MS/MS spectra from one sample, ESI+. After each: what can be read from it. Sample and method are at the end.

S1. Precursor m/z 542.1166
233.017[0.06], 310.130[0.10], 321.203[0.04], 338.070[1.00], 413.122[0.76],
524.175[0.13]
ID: Formula candidates: C23H25KN3O10+, score 0.30. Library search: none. RT = 26.0 min Energy setting: 35.

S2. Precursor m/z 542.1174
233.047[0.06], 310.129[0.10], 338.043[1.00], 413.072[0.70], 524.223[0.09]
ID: Formula candidates: C19H30NO13P2+, score 0.17; C21H25N3O12P+, score 0.08. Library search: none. RT = 26.1 min Energy setting: 35.

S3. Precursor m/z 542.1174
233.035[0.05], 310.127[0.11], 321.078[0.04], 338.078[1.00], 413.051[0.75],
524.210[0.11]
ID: Formula candidates: C23H25KN3O10+, score 0.33. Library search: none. RT = 26.1 min Energy setting: 35.

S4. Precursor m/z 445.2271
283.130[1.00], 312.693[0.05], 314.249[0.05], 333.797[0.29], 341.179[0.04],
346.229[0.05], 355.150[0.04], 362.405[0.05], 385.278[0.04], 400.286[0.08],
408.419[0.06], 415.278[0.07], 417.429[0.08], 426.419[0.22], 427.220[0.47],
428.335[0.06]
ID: Formula candidates: C19H33N4O8+, score 0.27. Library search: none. RT = 26.2 min Energy setting: 35.

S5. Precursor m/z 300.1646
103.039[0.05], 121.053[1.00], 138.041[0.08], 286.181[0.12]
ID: Formula candidates: C11H26NO8+, score 0.27. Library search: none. RT = 26.5 min Energy setting: 35.

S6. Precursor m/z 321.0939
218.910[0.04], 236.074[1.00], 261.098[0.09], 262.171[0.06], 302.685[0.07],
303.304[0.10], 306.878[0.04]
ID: Formula candidates: C12H21N2O4S2+, score 0.10. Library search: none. RT = 27.0 min Energy setting: 35.

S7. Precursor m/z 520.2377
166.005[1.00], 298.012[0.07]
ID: Formula candidates: C23H38NO12+, score 0.40. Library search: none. RT = 27.6 min Energy setting: 35.

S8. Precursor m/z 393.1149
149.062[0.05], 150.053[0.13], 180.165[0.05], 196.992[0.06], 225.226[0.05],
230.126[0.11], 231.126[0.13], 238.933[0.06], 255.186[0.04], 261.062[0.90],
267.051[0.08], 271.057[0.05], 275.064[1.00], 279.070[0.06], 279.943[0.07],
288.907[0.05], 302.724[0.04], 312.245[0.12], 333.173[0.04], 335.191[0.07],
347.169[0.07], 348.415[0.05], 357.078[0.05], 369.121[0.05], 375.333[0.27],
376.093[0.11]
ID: Formula candidates: C15H25N2O6S2+, score 0.20. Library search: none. RT = 27.7 min Energy setting: 35.

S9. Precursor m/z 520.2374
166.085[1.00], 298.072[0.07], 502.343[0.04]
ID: No confident formula. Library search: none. RT = 28.5 min Energy setting: 35.

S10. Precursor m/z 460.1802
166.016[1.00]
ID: No confident formula. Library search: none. RT = 28.5 min Energy setting: 35.

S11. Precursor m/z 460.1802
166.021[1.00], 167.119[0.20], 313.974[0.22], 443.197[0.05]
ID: Small ions: 167.119 C9H15N2O+. Formula candidates: C19H27N5NaO7+, score 0.10. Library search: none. RT = 28.9 min Energy setting: 35.

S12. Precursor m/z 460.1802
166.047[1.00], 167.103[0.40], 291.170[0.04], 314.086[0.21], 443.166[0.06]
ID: No confident formula. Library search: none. RT = 28.9 min Energy setting: 35.

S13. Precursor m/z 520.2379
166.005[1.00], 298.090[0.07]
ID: Formula candidates: C23H38NO12+, score 0.33. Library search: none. RT = 29.0 min Energy setting: 35.

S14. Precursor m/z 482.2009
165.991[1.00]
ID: No confident formula. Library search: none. RT = 29.1 min Energy setting: 35.

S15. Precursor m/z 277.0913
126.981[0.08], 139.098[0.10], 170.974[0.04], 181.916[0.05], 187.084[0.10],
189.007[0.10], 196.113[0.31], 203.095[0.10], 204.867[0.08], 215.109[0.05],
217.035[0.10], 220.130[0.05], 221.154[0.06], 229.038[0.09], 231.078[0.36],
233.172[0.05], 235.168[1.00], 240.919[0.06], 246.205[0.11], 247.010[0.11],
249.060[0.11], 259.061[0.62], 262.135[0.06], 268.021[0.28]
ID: Neutral losses: C2H4 to 249.060. Small ions: 139.098 C6H11N4+. No confident formula. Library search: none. RT = 29.4 min Energy setting: 35.

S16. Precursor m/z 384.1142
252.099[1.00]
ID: Tentatively S-N6-succinyladenosine, O=C(O)CC(Nc1ncnc2c1ncn2C1OC(CO)C(O)C1O)C(=O)O (C14H17N5O8, [M+H]+). This scan alone may not settle the call. RT = 29.5 min Energy setting: 35.
Structure candidates for C14H17N5O8 [M+H]+, most likely first: S-N6-succinyladenosine, O=C(O)CC(Nc1ncnc2c1ncn2C1OC(CO)C(O)C1O)C(=O)O 0.58 | something else 0.42

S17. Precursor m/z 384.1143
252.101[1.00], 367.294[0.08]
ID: Ion formula probably C14H18N5O8+. This scan alone may not settle the call. RT = 29.5 min Energy setting: 35.

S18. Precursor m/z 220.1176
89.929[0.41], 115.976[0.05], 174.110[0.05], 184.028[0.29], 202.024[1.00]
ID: Ion formula probably C9H18NO5+. This scan alone may not settle the call. Some main peaks are unassigned, so the spectrum may be mixed. RT = 29.8 min Energy setting: 35.

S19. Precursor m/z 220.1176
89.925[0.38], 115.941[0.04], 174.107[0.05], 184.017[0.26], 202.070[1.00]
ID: Ion formula probably C9H18NO5+. This scan alone may not settle the call. Some main peaks are unassigned, so the spectrum may be mixed. RT = 29.8 min Energy setting: 35.

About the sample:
Listed for the study as a whole: Petroselinum crispum, blank sample
Mass spectrometer: LTQ-FT (Thermo Fisher Scientific)
Sample: organism: Petroselinum crispum; treatment: cultivation shelf grown, 34S labeled; cultivar: Paramount
Dataset: LC-MS analysis of parsley
